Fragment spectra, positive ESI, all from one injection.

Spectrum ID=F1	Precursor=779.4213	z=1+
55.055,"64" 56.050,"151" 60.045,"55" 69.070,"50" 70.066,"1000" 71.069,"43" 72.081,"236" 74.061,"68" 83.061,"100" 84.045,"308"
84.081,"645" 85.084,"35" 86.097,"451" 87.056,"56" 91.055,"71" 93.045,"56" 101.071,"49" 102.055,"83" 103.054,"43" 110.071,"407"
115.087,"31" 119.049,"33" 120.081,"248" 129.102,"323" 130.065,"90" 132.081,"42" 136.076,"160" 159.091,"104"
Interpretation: Low-mass fragments fit 159.091 C10H11N2+, 130.065 C9H8N+, 120.081 C8H10N+, 110.071 C5H8N3+, 102.055 C4H8NO2+, 93.045 C5H5N2+, 91.055 C7H7+, 87.056 C3H7N2O+, 86.097 C5H12N+, 84.081 C5H10N+, 84.045 C4H6NO+, 83.061 C4H7N2+, 74.061 C3H8NO+, 72.081 C4H10N+, 70.066 C4H8N+, 60.045 C2H6NO+, 56.050 C3H6N+, 55.055 C4H7+. RT 360 s.

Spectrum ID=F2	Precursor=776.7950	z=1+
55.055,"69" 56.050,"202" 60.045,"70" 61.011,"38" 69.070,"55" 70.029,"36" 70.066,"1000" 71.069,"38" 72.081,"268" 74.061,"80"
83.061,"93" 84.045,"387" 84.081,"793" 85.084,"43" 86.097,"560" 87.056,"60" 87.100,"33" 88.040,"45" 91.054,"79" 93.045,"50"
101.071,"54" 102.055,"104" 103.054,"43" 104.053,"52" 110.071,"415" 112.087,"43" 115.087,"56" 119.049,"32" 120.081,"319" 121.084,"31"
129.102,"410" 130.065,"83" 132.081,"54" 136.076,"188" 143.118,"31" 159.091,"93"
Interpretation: Low-mass fragments fit 159.091 C10H11N2+, 132.081 C9H10N+, 130.065 C9H8N+, 120.081 C8H10N+, 115.087 C5H11N2O+, 110.071 C5H8N3+, 102.055 C4H8NO2+, 101.071 C4H9N2O+, 91.054 C7H7+, 87.056 C3H7N2O+, 86.097 C5H12N+, 84.081 C5H10N+, 84.045 C4H6NO+, 83.061 C4H7N2+, 74.061 C3H8NO+, 72.081 C4H10N+, 70.066 C4H8N+, 69.070 C5H9+, 60.045 C2H6NO+, 56.050 C3H6N+, 55.055 C4H7+. RT 363 s.

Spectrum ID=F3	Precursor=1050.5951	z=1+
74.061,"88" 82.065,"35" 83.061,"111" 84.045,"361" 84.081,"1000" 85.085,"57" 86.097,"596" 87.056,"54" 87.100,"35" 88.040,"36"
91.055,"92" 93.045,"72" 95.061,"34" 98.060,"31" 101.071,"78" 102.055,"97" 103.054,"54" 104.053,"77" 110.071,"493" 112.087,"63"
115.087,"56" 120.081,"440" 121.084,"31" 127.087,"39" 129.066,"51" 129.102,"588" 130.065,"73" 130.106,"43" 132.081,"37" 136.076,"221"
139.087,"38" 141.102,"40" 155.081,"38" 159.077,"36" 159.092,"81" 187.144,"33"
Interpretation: Low-mass fragments fit 159.092 C10H11N2+, 130.065 C9H8N+, 129.066 C5H9N2O2+, 120.081 C8H10N+, 115.087 C5H11N2O+, 112.087 C5H10N3+, 110.071 C5H8N3+, 103.054 C8H7+, 102.055 C4H8NO2+, 101.071 C4H9N2O+, 93.045 C5H5N2+, 91.055 C7H7+, 87.056 C3H7N2O+, 86.097 C5H12N+, 84.081 C5H10N+, 84.045 C4H6NO+, 83.061 C4H7N2+, 74.061 C3H8NO+. RT 364 s.

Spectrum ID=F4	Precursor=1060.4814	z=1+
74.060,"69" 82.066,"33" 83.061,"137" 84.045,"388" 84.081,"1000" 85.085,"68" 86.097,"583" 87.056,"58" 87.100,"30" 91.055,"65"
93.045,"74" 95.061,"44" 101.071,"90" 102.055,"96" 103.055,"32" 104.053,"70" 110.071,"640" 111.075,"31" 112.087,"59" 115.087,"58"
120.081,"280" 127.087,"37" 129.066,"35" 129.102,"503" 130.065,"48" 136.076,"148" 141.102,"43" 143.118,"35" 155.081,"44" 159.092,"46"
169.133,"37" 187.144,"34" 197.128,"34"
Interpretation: Best ion formula, uncertain: C49H66N13O14+. RT 365 s.
Annotated peaks: 74.060: C3H8NO+ | 83.061: C4H7N2+ | 84.045: C4H6NO+ | 84.081: C5H10N+ | 86.097: C5H12N+ | 87.056: C3H7N2O+ | 91.055: C7H7+ | 93.045: C5H5N2+ | 95.061: C5H7N2+ | 101.071: C4H9N2O+ | 102.055: C4H8NO2+ | 110.071: C5H8N3+ | 112.087: C5H10N3+ | 115.087: C5H11N2O+ | 120.081: C8H10N+ | 129.102: C6H13N2O+ | 130.065: C9H8N+ | 136.076: C8H10NO+ | 141.102: C7H13N2O+ | 155.081: C7H11N2O2+ | 159.092: C10H11N2+

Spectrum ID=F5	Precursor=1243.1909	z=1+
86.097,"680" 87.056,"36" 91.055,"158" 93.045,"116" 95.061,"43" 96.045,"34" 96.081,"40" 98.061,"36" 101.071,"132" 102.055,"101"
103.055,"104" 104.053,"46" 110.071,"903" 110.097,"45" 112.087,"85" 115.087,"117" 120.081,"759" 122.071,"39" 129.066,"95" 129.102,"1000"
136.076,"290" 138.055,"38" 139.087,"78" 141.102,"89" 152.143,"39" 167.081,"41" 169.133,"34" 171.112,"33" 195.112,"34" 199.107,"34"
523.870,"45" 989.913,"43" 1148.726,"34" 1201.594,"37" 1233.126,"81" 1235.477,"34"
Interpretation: Low-mass fragments fit 129.066 C5H9N2O2+, 120.081 C8H10N+, 115.087 C5H11N2O+, 112.087 C5H10N3+, 110.071 C5H8N3+, 103.055 C8H7+, 102.055 C4H8NO2+, 101.071 C4H9N2O+, 93.045 C5H5N2+, 91.055 C7H7+, 86.097 C5H12N+. RT 367 s.

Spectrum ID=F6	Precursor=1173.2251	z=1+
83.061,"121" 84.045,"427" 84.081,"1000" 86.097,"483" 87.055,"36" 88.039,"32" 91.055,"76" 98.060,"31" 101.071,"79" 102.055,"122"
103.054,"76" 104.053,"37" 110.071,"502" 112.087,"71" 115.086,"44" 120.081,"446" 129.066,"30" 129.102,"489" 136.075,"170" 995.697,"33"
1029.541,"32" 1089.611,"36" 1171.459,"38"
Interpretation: Low-mass fragments fit 120.081 C8H10N+, 112.087 C5H10N3+, 110.071 C5H8N3+, 103.054 C8H7+, 102.055 C4H8NO2+, 101.071 C4H9N2O+, 91.055 C7H7+, 86.097 C5H12N+, 84.081 C5H10N+, 84.045 C4H6NO+, 83.061 C4H7N2+. RT 368 s.

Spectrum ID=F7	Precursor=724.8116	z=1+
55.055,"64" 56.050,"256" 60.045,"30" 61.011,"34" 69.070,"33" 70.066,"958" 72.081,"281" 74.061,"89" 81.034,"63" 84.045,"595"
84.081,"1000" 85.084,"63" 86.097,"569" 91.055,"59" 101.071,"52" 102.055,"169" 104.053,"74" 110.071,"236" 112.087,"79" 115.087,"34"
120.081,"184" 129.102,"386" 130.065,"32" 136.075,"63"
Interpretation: Low-mass fragments fit 120.081 C8H10N+, 110.071 C5H8N3+, 102.055 C4H8NO2+, 101.071 C4H9N2O+, 91.055 C7H7+, 86.097 C5H12N+, 84.081 C5H10N+, 84.045 C4H6NO+, 81.034 C5H5O+, 74.061 C3H8NO+, 72.081 C4H10N+, 70.066 C4H8N+, 56.050 C3H6N+, 55.055 C4H7+. RT 369 s.

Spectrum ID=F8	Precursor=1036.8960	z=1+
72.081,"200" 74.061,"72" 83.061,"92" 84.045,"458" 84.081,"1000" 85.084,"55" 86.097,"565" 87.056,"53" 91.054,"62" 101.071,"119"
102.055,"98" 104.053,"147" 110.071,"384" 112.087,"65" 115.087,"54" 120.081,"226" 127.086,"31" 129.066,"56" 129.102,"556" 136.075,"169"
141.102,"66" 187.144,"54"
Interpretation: Low-mass fragments fit 129.066 C5H9N2O2+, 120.081 C8H10N+, 115.087 C5H11N2O+, 110.071 C5H8N3+, 102.055 C4H8NO2+, 101.071 C4H9N2O+, 91.054 C7H7+, 87.056 C3H7N2O+, 86.097 C5H12N+, 84.081 C5H10N+, 84.045 C4H6NO+, 83.061 C4H7N2+, 74.061 C3H8NO+, 72.081 C4H10N+. RT 369 s.

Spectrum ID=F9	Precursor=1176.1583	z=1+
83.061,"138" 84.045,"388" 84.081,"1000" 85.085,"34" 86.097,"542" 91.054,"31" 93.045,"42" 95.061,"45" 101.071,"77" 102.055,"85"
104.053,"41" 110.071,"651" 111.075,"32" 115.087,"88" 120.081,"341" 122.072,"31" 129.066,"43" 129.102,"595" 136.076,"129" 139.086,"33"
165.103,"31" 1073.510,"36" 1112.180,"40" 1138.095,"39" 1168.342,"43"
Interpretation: Low-mass fragments fit 120.081 C8H10N+, 115.087 C5H11N2O+, 110.071 C5H8N3+, 102.055 C4H8NO2+, 101.071 C4H9N2O+, 86.097 C5H12N+, 84.081 C5H10N+, 84.045 C4H6NO+, 83.061 C4H7N2+. RT 370 s.

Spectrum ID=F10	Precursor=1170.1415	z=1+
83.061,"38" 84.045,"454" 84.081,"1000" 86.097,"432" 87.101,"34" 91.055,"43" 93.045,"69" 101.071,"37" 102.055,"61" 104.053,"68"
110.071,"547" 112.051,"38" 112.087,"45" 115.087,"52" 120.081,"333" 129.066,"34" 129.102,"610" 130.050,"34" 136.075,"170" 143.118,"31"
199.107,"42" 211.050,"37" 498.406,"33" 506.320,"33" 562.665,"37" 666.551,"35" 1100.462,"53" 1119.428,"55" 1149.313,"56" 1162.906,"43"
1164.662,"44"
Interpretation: Low-mass fragments fit 120.081 C8H10N+, 115.087 C5H11N2O+, 110.071 C5H8N3+, 102.055 C4H8NO2+, 93.045 C5H5N2+, 86.097 C5H12N+, 84.081 C5H10N+, 84.045 C4H6NO+. RT 371 s.

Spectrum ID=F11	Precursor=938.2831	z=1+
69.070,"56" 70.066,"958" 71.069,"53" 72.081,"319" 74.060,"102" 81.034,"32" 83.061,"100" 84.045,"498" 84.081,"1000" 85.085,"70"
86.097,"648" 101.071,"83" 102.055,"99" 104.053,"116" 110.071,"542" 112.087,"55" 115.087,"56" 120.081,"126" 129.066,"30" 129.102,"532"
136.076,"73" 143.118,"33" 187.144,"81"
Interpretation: Low-mass fragments fit 120.081 C8H10N+, 115.087 C5H11N2O+, 110.071 C5H8N3+, 102.055 C4H8NO2+, 101.071 C4H9N2O+, 86.097 C5H12N+, 84.081 C5H10N+, 84.045 C4H6NO+, 83.061 C4H7N2+, 74.060 C3H8NO+, 72.081 C4H10N+, 70.066 C4H8N+, 69.070 C5H9+. RT 372 s.

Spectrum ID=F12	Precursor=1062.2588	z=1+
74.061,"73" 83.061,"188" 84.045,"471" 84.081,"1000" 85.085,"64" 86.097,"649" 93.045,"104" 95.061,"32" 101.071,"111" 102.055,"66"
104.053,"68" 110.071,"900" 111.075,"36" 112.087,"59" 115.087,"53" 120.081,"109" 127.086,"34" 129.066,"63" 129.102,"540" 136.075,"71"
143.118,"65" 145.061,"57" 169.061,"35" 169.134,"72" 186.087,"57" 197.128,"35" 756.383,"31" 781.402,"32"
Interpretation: Low-mass fragments fit 145.061 C5H9N2O3+, 129.066 C5H9N2O2+, 120.081 C8H10N+, 115.087 C5H11N2O+, 112.087 C5H10N3+, 110.071 C5H8N3+, 102.055 C4H8NO2+, 101.071 C4H9N2O+, 93.045 C5H5N2+, 86.097 C5H12N+, 84.081 C5H10N+, 84.045 C4H6NO+, 83.061 C4H7N2+, 74.061 C3H8NO+. RT 373 s.

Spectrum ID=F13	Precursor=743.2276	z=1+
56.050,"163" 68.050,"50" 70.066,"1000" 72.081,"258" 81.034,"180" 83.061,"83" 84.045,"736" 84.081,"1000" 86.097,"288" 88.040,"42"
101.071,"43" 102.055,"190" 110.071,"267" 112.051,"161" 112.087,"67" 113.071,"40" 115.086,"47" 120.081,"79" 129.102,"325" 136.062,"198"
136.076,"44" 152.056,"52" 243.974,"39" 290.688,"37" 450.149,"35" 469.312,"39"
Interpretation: Low-mass fragments fit 120.081 C8H10N+, 112.087 C5H10N3+, 112.051 C4H6N3O+, 110.071 C5H8N3+, 102.055 C4H8NO2+, 86.097 C5H12N+, 84.081 C5H10N+, 84.045 C4H6NO+, 83.061 C4H7N2+, 81.034 C5H5O+, 72.081 C4H10N+, 70.066 C4H8N+, 68.050 C4H6N+, 56.050 C3H6N+. RT 376 s.

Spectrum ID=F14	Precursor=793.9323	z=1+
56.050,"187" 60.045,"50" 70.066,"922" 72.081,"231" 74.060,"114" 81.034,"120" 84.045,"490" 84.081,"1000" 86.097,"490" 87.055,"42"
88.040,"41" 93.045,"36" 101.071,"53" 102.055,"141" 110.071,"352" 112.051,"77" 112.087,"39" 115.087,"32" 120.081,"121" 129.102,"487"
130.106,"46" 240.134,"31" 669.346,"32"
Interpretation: Low-mass fragments fit 120.081 C8H10N+, 110.071 C5H8N3+, 102.055 C4H8NO2+, 101.071 C4H9N2O+, 86.097 C5H12N+, 84.081 C5H10N+, 84.045 C4H6NO+, 81.034 C5H5O+, 74.060 C3H8NO+, 72.081 C4H10N+, 70.066 C4H8N+, 60.045 C2H6NO+, 56.050 C3H6N+. RT 376 s.

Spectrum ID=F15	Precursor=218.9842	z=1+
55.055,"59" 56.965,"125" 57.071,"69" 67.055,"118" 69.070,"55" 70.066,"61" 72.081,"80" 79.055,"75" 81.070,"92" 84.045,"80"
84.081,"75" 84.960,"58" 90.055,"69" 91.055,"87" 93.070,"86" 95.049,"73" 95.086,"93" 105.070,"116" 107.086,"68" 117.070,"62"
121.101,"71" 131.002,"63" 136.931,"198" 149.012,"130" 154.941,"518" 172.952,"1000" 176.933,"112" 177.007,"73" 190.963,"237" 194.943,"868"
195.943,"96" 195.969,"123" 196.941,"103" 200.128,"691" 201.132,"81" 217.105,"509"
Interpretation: No annotation. RT 450 s.

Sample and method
Source: Mus musculus
Acquired on: Q Exactive Plus
Material: liver
Strain: C3H/HeJ
Method: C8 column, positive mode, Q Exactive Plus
Treatment: infected, vehicle (water)
Health: acute Chagas disease
Time: 17 days after infection
Data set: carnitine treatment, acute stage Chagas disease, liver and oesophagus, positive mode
